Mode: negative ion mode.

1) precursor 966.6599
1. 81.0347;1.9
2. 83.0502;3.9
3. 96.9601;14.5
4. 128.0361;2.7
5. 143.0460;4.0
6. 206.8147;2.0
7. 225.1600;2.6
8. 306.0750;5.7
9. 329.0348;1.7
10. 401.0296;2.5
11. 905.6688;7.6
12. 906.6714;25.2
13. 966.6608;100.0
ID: By mass alone: 128.0361 C5H6NO3-, 83.0502 C5H7O-, 81.0347 C5H5O-. No confident formula. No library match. Collision energy 27.5.

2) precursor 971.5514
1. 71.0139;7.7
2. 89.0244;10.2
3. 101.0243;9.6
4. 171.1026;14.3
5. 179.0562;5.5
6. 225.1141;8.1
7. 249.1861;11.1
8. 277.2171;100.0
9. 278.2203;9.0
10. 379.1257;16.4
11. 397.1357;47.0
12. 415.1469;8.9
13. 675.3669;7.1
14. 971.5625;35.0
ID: By mass alone: 171.1026 C9H15O3-, 101.0243 C4H5O3-, 89.0244 C3H5O3-, 71.0139 C3H3O2-. No confident formula. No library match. Collision energy 27.5.

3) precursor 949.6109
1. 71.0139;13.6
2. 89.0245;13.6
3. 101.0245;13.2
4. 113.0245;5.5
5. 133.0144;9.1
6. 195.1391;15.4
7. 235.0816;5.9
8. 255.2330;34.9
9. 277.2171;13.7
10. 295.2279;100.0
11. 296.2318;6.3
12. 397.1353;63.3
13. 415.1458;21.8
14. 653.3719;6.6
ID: By mass alone: 113.0245 C5H5O3-, 101.0245 C4H5O3-, 89.0245 C3H5O3-, 71.0139 C3H3O2-. No confident formula. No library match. Collision energy 27.5.

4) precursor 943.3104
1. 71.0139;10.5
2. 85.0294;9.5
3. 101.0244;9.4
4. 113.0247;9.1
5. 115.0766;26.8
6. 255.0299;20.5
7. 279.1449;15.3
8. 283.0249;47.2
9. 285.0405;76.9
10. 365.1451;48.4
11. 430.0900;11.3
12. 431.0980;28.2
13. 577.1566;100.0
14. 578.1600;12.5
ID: By mass alone: 115.0766 C6H11O2-, 113.0247 C5H5O3-, 101.0244 C4H5O3-, 85.0294 C4H5O2-, 71.0139 C3H3O2-. No confident formula. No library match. Collision energy 27.5.

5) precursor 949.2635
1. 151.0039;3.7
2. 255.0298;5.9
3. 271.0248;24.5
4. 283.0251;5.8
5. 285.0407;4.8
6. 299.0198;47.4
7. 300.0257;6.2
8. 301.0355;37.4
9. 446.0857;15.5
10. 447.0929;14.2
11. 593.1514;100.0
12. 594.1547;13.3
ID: Tentative composition C43H49O24-. Estimated probability 0.52. Collision energy 27.5.
Annotated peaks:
  593.1514: C27H29O15-
  446.0857: C21H18O11-•
  301.0355: C15H9O7-
  285.0407: C15H9O6-

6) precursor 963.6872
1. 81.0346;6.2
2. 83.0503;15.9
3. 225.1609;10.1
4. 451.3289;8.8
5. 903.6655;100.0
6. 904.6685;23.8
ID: Tentatively O=C1CCCCC(=O)NCCCCCCNC(=O)CCCCC(=O)NCCCCCCNC(=O)CCCCC(=O)NCCCCCCNC(=O)CCCCC(=O)NCCCCCCN1 (C48H88N8O8, [M+CH3COO]-). Estimated probability 0.68. Collision energy 27.5.
Structure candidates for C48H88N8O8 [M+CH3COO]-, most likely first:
  O=C1CCCCC(=O)NCCCCCCNC(=O)CCCCC(=O)NCCCCCCNC(=O)CCCCC(=O)NCCCCCCNC(=O)CCCCC(=O)NCCCCCCN1 (0.68)
  other (0.32)
Annotated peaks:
  903.6655: C48H87N8O8- (C2H4O2 lost)
  225.1609: C12H21N2O2-
  83.0503: C5H7O-
  81.0346: C5H5O-

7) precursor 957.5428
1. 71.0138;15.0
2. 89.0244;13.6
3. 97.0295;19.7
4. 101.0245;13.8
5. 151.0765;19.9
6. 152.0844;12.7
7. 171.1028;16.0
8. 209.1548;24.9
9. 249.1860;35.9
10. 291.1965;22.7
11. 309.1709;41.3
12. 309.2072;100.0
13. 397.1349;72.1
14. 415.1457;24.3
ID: Tentative composition C49H81O18-. Estimated probability 0.63. Collision energy 27.5.
Annotated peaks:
  415.1457: C15H27O13-
  309.2072: C18H29O4-
  309.1709: C17H25O5-
  291.1965: C18H27O3-
  249.1860: C16H25O2-
  209.1548: C13H21O2-
  171.1028: C9H15O3-
  152.0844: C9H12O2-•
  151.0765: C9H11O2-
  101.0245: C4H5O3-
  97.0295: C5H5O2-
  89.0244: C3H5O3-
  71.0138: C3H3O2-

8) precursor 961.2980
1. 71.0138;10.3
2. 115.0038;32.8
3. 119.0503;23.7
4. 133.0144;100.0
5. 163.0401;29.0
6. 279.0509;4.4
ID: By mass alone: 115.0038 C4H3O4-, 71.0138 C3H3O2-. No confident formula. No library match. Collision energy 27.5.

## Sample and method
Organism listed for the study: Raphanus sativus
Instrument: Q Exactive
Study: Reference metabolome of Raphanus sativus, several tissues, redundant spectra removed
